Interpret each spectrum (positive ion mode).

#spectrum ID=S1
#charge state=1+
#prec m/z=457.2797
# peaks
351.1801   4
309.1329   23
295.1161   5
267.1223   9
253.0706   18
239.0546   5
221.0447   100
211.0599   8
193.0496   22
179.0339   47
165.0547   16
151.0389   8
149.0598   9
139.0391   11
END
Ion formula probably C24H41O8+. Confidence 0.80. Elutes at 10.9 min.
Assigned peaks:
  139.0391 C7H7O3+
  149.0598 C9H9O2+
  151.0389 C8H7O3+
  165.0547 C9H9O3+
  179.0339 C9H7O4+
  193.0496 C10H9O4+
  211.0599 C10H11O5+
  221.0447 C11H9O5+
  239.0546 C11H11O6+
  267.1223 C14H19O5+

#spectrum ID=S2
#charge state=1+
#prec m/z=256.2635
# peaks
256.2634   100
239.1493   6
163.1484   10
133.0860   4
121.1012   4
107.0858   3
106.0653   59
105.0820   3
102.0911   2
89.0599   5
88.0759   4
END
The ion is C16H34NO+. Elutes at 11.2 min.

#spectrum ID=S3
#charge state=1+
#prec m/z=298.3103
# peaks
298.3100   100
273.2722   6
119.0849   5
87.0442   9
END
The ion is C19H40NO+. This scan alone may not settle the call. Elutes at 11.4 min.

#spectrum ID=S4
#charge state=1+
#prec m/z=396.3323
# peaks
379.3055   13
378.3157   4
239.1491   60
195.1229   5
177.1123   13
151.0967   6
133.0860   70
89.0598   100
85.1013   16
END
Tentatively 2-[2-[2-[2-(2-decoxyethoxy)ethoxy]ethoxy]ethoxy]ethanol, CCCCCCCCCCOCCOCCOCCOCCOCCO or a related isomer (C20H42O6, [M+NH4]+). Class: Organooxygen compounds. Confidence 0.50. Elutes at 10.3 min.
Candidates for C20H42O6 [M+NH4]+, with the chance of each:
  2-[2-[2-[2-(2-decoxyethoxy)ethoxy]ethoxy]ethoxy]ethanol, CCCCCCCCCCOCCOCCOCCOCCOCCO 0.50
  CCCCC(C)CCCCOCCOCCOCCOCCOCCO 0.06
  CCCCCCC(C)CCOCCOCCOCCOCCOCCO 0.05
  CC(C)CCCCCCCOCCOCCOCCOCCOCCO 0.04
  CCCCCC(C)CCCOCCOCCOCCOCCOCCO 0.04
  other 0.31
Assigned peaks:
  85.1013 C6H13+
  89.0598 C4H9O2+
  133.0860 C6H13O3+
  151.0967 C6H15O4+
  177.1123 C8H17O4+
  195.1229 C8H19O5+
  239.1491 C10H23O6+
  379.3055 C20H43O6+ (NH3 lost)

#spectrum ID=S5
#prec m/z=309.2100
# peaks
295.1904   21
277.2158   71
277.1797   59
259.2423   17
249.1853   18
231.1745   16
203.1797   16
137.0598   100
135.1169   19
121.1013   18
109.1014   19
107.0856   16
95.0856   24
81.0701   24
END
By mass alone: 135.1169 C10H15+, 121.1013 C9H13+, 109.1014 C8H13+, 107.0856 C8H11+, 95.0856 C7H11+, 81.0701 C6H9+. Elutes at 10.6 min.

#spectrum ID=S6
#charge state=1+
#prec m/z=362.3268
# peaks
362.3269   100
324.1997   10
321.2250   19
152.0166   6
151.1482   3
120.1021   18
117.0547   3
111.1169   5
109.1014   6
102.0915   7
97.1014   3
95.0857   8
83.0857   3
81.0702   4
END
Ion formula probably C20H44NO4+. This ion alone may not settle the call. Confidence 0.84. Elutes at 10.9 min.
Assigned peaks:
  81.0702 C6H9+
  83.0857 C6H11+
  95.0857 C7H11+
  97.1014 C7H13+
  102.0915 C5H12NO+
  109.1014 C8H13+
  111.1169 C8H15+
  117.0547 C5H9O3+
  120.1021 C5H14NO2+
  151.1482 C11H19+
  362.3269 precursor

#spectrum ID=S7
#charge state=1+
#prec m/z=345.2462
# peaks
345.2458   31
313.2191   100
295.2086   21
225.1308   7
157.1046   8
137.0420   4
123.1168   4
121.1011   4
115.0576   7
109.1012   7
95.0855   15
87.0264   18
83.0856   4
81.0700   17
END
Ranked ion formulas (unconfirmed): C19H37O3S+ (score 0.49, explains 95%). Mass differences fit CH4O to 313.2191. By mass alone: 109.1012 C8H13+, 95.0855 C7H11+, 81.0700 C6H9+. Elutes at 10.5 min.

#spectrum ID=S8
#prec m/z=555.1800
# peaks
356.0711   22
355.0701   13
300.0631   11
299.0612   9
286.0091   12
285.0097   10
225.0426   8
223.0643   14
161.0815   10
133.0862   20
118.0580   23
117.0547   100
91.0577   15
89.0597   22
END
Ion formula probably C20H35N4O10S2+. This spectrum alone may not be enough to confirm it. Confidence 0.54. Elutes at 11.2 min.
Assigned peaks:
  89.0597 C4H9O2+
  91.0577 C4H11S+
  117.0547 C5H9O3+
  133.0862 C6H13O3+
  225.0426 C7H13O6S+
  300.0631 C15H14N3S2+
  355.0701 C12H19O10S+

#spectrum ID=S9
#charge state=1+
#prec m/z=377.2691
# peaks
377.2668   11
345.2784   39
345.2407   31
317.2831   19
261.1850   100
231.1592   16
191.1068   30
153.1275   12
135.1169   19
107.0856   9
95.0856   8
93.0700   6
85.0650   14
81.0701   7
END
Likely formula C23H36O4 ([M+H]+, ion C23H37O4+). This scan alone may not settle the call. Confidence 0.89. Elutes at 11.5 min.
Assigned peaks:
  81.0701 C6H9+
  85.0650 C5H9O+
  93.0700 C7H9+
  95.0856 C7H11+
  107.0856 C8H11+
  135.1169 C10H15+
  153.1275 C10H17O+
  191.1068 C12H15O2+
  231.1592 C12H23O4+
  261.1850 C17H25O2+
  377.2668 precursor

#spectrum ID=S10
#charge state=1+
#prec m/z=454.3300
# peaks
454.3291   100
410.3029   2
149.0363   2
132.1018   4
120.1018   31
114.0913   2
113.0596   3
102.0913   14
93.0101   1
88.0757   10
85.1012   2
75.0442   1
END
Ion formula probably C22H49NO6P+. This scan alone may not settle the call. Confidence 0.59. Elutes at 9.9 min.
Assigned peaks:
  85.1012 C6H13+
  88.0757 C4H10NO+
  102.0913 C5H12NO+
  113.0596 C6H9O2+
  114.0913 C6H12NO+
  120.1018 C5H14NO2+
  132.1018 C6H14NO2+
  149.0363 C5H10O3P+
  410.3029 C20H45NO5P+ (C2H4O lost)
  454.3291 precursor

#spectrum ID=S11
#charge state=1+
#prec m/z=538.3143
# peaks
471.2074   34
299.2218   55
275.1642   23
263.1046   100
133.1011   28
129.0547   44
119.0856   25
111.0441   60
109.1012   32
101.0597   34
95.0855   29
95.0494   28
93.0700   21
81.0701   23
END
Ion formula probably C30H45NNaO6+. This ion alone may not settle the call. Confidence 0.89. Elutes at 11.1 min.
Assigned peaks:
  81.0701 C6H9+
  93.0700 C7H9+
  95.0494 C6H7O+
  95.0855 C7H11+
  101.0597 C5H9O2+
  109.1012 C8H13+
  111.0441 C6H7O2+
  119.0856 C9H11+
  129.0547 C6H9O3+
  133.1011 C10H13+
  263.1046 C16H16NaO2+
  275.1642 C17H23O3+
  299.2218 C17H31O4+

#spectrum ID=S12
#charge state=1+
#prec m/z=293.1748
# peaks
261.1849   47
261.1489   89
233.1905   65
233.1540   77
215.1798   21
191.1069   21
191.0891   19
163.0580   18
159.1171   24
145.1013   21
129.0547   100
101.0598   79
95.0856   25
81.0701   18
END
Likely formula C17H24O4 ([M+H]+, ion C17H25O4+). This scan alone may not settle the call. Confidence 0.80. Elutes at 10.6 min.
Assigned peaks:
  81.0701 C6H9+
  95.0856 C7H11+
  101.0598 C5H9O2+
  129.0547 C6H9O3+
  145.1013 C11H13+
  159.1171 C12H15+
  191.1069 C12H15O2+
  215.1798 C16H23+ (CH2O4 lost)
  233.1540 C15H21O2+ (C2H4O2 lost)
  261.1489 C16H21O3+ (CH4O lost)

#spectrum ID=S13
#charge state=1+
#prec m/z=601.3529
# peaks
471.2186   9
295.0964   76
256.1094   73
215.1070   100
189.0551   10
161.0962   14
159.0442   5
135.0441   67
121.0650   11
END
Ranked ion formulas (unconfirmed): C38H49O6+ (score 0.68, explains 96%). Top candidate: [M+H]+ of C38H48O6. Under C38H49O6+: main product ions: 471.2186 C30H31O5+, 295.0964 C18H15O4+, 215.1070 C14H15O2+, 189.0551 C11H9O3+, 161.0962 C11H13O+, 159.0442 C10H7O2+, 135.0441 C8H7O2+, 121.0650 C8H9O+. Elutes at 11.4 min.

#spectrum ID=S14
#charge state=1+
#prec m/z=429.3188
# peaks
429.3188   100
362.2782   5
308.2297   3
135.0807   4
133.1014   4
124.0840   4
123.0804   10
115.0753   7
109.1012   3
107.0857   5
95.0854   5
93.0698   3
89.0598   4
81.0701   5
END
Likely formula C22H46O6 ([M+Na]+, ion C22H46NaO6+). This ion alone may not settle the call. Confidence 0.88. Elutes at 10.9 min.
Assigned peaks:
  81.0701 C6H9+
  93.0698 C7H9+
  95.0854 C7H11+
  107.0857 C8H11+
  109.1012 C8H13+
  115.0753 C6H11O2+
  123.0804 C8H11O+
  133.1014 C10H13+
  135.0807 C9H11O+
  429.3188 precursor

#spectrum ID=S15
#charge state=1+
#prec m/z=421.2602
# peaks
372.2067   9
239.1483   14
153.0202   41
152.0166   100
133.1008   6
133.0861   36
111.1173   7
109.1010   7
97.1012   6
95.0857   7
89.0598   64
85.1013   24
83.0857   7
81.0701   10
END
Ion formula probably C24H37O6+. This scan alone may not settle the call. Elutes at 10.9 min.

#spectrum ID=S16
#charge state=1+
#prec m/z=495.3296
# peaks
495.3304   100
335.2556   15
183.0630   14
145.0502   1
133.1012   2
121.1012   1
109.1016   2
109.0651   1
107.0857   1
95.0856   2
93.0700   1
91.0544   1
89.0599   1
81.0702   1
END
Likely formula C26H48O7 ([M+Na]+, ion C26H48NaO7+). Confidence 0.88. Elutes at 11.0 min.
Assigned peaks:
  81.0702 C6H9+
  91.0544 C7H7+
  93.0700 C7H9+
  95.0856 C7H11+
  107.0857 C8H11+
  109.0651 C7H9O+
  109.1016 C8H13+
  121.1012 C9H13+
  133.1012 C10H13+
  145.0502 C6H9O4+
  183.0630 C7H12NaO4+
  335.2556 C19H36NaO3+
  495.3304 precursor

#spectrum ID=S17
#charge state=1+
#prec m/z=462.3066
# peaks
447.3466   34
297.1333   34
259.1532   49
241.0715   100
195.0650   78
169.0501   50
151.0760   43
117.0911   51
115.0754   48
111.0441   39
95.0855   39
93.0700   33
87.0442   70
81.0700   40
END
Ion formula probably C23H44NO8+. Confidence 0.57. Elutes at 10.5 min.
Assigned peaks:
  81.0700 C6H9+
  87.0442 C4H7O2+
  93.0700 C7H9+
  95.0855 C7H11+
  111.0441 C6H7O2+
  115.0754 C6H11O2+
  117.0911 C6H13O2+
  151.0760 C9H11O2+
  169.0501 C8H9O4+
  195.0650 C10H11O4+
  241.0715 C11H13O6+
  259.1532 C13H23O5+

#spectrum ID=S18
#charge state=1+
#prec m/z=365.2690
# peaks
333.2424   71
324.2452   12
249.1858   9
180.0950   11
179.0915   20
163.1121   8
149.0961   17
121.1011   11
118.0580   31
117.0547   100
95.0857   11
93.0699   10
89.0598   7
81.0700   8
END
Likely formula C22H36O4 ([M+H]+, ion C22H37O4+). Confidence 0.85. Elutes at 11.1 min.
Assigned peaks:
  81.0700 C6H9+
  93.0699 C7H9+
  95.0857 C7H11+
  117.0547 C5H9O3+
  121.1011 C9H13+
  149.0961 C10H13O+
  163.1121 C11H15O+
  249.1858 C16H25O2+
  333.2424 C21H33O3+ (CH4O lost)

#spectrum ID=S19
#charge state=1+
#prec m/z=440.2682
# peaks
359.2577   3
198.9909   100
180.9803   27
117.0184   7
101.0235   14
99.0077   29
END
Tentatively Docusate, CCCCC(CC)COC(=O)CC(C(=O)OCC(CC)CCCC)S(=O)(=O)O (C20H38O7S, [M+NH4]+). Class: Fatty Acyls. Confidence 0.65. Elutes at 11.1 min.
Candidates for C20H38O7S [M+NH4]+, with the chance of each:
  Docusate, CCCCC(CC)COC(=O)CC(C(=O)OCC(CC)CCCC)S(=O)(=O)O 0.65
  1,4-di(octan-3-yloxy)-1,4-dioxobutane-2-sulfonic acid, CCCCCC(CC)OC(=O)CC(C(=O)OC(CC)CCCCC)S(=O)(=O)O 0.04
  1,4-dioctoxy-1,4-dioxobutane-2-sulfonic acid, CCCCCCCCOC(=O)CC(C(=O)OCCCCCCCC)S(=O)(=O)O 0.03
  other 0.28
Assigned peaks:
  99.0077 C4H3O3+
  101.0235 C4H5O3+
  117.0184 C4H5O4+
  180.9803 C4H5O6S+
  198.9909 C4H7O7S+

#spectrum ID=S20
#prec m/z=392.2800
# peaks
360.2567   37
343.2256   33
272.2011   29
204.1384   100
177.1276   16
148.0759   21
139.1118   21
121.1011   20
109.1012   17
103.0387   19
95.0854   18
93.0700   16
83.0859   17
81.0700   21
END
Likely formula C23H37NO4 ([M+H]+, ion C23H38NO4+). Confidence 0.84. Elutes at 11.0 min.
Assigned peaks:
  81.0700 C6H9+
  83.0859 C6H11+
  93.0700 C7H9+
  95.0854 C7H11+
  103.0387 C4H7O3+
  109.1012 C8H13+
  121.1011 C9H13+
  139.1118 C9H15O+
  148.0759 C9H10NO+
  177.1276 C12H17O+
  204.1384 C13H18NO+
  272.2011 C18H26NO+

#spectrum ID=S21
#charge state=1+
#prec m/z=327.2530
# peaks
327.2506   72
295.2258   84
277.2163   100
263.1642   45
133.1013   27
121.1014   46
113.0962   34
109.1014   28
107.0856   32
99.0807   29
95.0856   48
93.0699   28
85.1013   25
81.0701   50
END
Mass differences fit CH4O to 295.2258. By mass alone: 121.1014 C9H13+, 113.0962 C7H13O+, 109.1014 C8H13+, 107.0856 C8H11+, 99.0807 C6H11O+, 95.0856 C7H11+, 93.0699 C7H9+, 85.1013 C6H13+, 81.0701 C6H9+. Elutes at 10.6 min.

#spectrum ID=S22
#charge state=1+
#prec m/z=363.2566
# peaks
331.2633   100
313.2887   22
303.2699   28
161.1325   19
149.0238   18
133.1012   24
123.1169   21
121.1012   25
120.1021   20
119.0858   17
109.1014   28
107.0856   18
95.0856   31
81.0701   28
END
By mass alone: 161.1325 C12H17+, 133.1012 C10H13+, 123.1169 C9H15+, 121.1012 C9H13+, 120.1021 C5H14NO2+, 119.0858 C9H11+, 109.1014 C8H13+, 107.0856 C8H11+, 95.0856 C7H11+, 81.0701 C6H9+. Elutes at 11.5 min.

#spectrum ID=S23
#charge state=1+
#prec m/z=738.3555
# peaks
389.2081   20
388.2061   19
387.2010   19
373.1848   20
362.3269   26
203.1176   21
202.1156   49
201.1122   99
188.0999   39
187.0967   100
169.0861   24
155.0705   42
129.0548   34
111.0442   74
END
The ion is C33H56NO17+. Class: Carboxylic acids and derivatives. This scan alone may not settle the call. Confidence 0.92. Elutes at 9.9 min.
Assigned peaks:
  111.0442 C6H7O2+
  129.0548 C6H9O3+
  155.0705 C8H11O3+
  169.0861 C9H13O3+
  187.0967 C9H15O4+
  201.1122 C10H17O4+
  362.3269 C20H44NO4+
  373.1848 C18H29O8+
  387.2010 C19H31O8+
  388.2061 C29H26N+

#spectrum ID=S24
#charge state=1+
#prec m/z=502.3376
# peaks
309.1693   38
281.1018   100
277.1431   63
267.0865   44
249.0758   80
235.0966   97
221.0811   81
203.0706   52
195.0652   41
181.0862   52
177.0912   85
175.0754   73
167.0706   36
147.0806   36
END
Not annotated. Elutes at 11.1 min.

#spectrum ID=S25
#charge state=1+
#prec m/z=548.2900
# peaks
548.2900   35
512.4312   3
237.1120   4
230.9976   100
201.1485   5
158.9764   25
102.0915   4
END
Ranked ion formulas (unconfirmed): C26H48NO7P2+ (score 0.31, explains 94%). Elutes at 10.5 min.

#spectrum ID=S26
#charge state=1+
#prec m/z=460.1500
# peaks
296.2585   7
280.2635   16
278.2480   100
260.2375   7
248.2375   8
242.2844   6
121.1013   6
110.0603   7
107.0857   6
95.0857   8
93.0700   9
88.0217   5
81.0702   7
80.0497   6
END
By mass alone: 121.1013 C9H13+, 110.0603 C6H8NO+, 107.0857 C8H11+, 95.0857 C7H11+, 93.0700 C7H9+, 81.0702 C6H9+, 80.0497 C5H6N+. Elutes at 9.9 min.

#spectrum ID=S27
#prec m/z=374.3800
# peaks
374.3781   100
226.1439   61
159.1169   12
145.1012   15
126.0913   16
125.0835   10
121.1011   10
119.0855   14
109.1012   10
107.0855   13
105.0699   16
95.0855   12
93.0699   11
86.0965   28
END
By mass alone: 159.1169 C12H15+, 145.1012 C11H13+, 126.0913 C7H12NO+, 121.1011 C9H13+, 119.0855 C9H11+, 109.1012 C8H13+, 107.0855 C8H11+, 105.0699 C8H9+, 95.0855 C7H11+, 93.0699 C7H9+, 86.0965 C5H12N+. Often a marker: 86.0965 (leucine or isoleucine immonium); isomers are possible. Elutes at 10.5 min.

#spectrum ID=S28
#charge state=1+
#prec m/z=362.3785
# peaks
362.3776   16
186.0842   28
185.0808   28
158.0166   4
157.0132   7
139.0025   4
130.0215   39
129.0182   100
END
Ion formula probably C25H48N+. This scan alone may not settle the call. Much of the strong signal is not assigned to this ion. Elutes at 10.5 min.

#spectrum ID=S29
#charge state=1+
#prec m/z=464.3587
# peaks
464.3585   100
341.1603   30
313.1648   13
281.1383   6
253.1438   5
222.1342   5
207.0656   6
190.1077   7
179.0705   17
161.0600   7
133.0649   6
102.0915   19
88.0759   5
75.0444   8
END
By mass alone: 102.0915 C5H12NO+, 88.0759 C4H10NO+, 75.0444 C3H7O2+. Elutes at 9.9 min.

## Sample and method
Source given for the study: environmental samples
MS platform: Q Exactive
Material: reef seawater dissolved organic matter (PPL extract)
Extract: solid-phase extraction (PPL)
Setting: coral reef, Moorea
Dataset: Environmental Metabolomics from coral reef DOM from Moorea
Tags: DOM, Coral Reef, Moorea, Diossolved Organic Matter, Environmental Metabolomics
